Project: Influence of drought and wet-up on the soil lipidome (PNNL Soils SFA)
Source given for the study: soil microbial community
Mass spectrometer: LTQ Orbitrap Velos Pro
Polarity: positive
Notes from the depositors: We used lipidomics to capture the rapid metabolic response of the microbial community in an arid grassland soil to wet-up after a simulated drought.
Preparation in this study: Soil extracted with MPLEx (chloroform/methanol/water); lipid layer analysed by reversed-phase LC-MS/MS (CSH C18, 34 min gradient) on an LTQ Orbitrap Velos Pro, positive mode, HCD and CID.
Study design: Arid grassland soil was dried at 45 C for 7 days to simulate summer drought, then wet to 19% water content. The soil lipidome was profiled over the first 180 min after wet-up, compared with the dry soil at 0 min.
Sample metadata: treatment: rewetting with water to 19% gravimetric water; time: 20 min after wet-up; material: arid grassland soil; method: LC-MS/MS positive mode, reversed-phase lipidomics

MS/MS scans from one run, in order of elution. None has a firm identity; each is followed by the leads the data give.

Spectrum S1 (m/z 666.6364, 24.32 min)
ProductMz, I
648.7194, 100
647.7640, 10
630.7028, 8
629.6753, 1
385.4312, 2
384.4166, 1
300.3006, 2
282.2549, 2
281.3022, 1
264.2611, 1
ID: The ion is C42H84NO4+. A better scan would help confirm this. Much of the strong signal is not assigned to this ion.

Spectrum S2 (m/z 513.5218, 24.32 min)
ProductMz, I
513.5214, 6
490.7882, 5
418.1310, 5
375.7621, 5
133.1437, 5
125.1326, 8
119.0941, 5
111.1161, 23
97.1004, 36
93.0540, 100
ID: Tentatively the lipid MG O-30:0 (C33H68O3, [M+H]+). Confidence 0.58.
Peaks:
- 93.0540 = C3H9O3+
- 97.1004 = C7H13+
- 111.1161 = C8H15+
- 125.1326 = C9H17+
- 513.5214 = C33H69O3+ (precursor)

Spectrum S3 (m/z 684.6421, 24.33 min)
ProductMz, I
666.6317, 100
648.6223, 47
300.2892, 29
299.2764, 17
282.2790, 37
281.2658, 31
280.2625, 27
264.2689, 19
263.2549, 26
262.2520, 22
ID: Neutral losses: H2O to 666.6317, 2 H2O to 648.6223. No formula scored well. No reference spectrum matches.

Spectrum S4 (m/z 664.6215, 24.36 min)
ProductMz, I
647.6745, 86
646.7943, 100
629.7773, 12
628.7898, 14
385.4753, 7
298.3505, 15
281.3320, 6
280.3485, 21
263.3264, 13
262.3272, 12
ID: The ion is C42H82NO4+. A better scan would help confirm this. Much of the strong signal is not assigned to this ion.

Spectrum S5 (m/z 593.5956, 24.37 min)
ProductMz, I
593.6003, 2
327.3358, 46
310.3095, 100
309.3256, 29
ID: [M+H]+ of C38H76N2O2; probably CCCCCCCCCCCCCCCCCC(=O)NCCNC(=O)CCCCCCCCCCCCCCCCC or a near isomer. Confidence 0.75.
Peaks:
- 309.3256 = C20H41N2+
- 310.3095 = C20H40NO+
- 327.3358 = C20H43N2O+
- 593.6003 = C38H77N2O2+ (precursor)
Possible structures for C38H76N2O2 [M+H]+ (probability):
- 75% CCCCCCCCCCCCCCCCCC(=O)NCCNC(=O)CCCCCCCCCCCCCCCCC
- 25% other

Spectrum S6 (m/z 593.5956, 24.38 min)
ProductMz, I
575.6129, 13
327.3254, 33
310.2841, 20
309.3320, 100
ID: Best ion formula, uncertain: C38H77N2O2+. A better scan would help confirm this. Much of the strong signal is not assigned to this ion.

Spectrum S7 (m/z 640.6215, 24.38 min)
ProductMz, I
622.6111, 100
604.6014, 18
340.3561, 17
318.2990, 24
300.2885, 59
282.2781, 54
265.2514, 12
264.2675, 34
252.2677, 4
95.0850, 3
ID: Likely the lipid Cer 40:0;O3 (C40H81NO4, [M+H]+). Confidence 0.77.
Peaks:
- 252.2677 = C17H34N+
- 264.2675 = C18H34N+
- 265.2514 = C18H33O+
- 282.2781 = C18H36NO+
- 300.2885 = C18H38NO2+
- 318.2990 = C18H40NO3+
- 340.3561 = C22H46NO+
- 604.6014 = C40H78NO2+ loss of 2 H2O
- 622.6111 = C40H80NO3+ loss of H2O

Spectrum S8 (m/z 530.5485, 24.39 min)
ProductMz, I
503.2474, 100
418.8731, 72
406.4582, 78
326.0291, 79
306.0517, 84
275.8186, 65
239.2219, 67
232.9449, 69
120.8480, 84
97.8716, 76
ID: Best ion formula, uncertain: C33H72NO3+. Another ion of the same compound would help confirm this.

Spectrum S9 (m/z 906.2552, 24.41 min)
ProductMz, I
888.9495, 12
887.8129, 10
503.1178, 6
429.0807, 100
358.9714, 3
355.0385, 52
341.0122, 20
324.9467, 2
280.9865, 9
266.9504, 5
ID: Likely siloxane background ion. A better scan would help confirm this. Confidence 0.93.

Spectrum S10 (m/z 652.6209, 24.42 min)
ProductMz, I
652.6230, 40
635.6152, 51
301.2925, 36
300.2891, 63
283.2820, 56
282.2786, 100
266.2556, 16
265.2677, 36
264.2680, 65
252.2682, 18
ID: Tentatively the lipid Cer 41:1;O3 (C41H81NO4, [M+H]+). Confidence 0.51.
Peaks:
- 252.2682 = C17H34N+
- 264.2680 = C18H34N+
- 282.2786 = C18H36NO+
- 300.2891 = C18H38NO2+
- 652.6230 = C41H82NO4+ (precursor)

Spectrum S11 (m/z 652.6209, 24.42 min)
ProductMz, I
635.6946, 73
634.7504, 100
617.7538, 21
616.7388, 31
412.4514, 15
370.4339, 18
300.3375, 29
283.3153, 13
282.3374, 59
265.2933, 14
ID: Best ion formula, uncertain: C41H82NO4+. Much of the strong signal is not assigned to this ion.

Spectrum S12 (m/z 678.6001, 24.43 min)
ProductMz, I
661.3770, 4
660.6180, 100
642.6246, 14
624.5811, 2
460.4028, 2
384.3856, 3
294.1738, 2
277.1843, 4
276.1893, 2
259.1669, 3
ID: Best ion formula, uncertain: C42H80NO5+. A better scan would help confirm this. Much of the strong signal is not assigned to this ion.

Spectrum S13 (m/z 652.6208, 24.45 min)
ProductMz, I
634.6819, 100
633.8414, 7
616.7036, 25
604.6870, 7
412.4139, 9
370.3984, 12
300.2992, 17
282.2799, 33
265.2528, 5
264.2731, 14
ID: Best ion formula, uncertain: C41H82NO4+. Much of the strong signal is not assigned to this ion.

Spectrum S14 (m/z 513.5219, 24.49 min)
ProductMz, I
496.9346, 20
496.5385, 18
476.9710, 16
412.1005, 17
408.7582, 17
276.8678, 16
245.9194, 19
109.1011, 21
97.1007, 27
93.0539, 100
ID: The ion is C33H69O3+. A better scan would help confirm this.

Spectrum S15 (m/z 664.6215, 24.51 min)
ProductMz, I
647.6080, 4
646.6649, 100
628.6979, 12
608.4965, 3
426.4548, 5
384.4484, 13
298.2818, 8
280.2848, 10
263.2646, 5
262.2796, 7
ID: The ion is C42H82NO4+. A better scan would help confirm this. Much of the strong signal is not assigned to this ion.
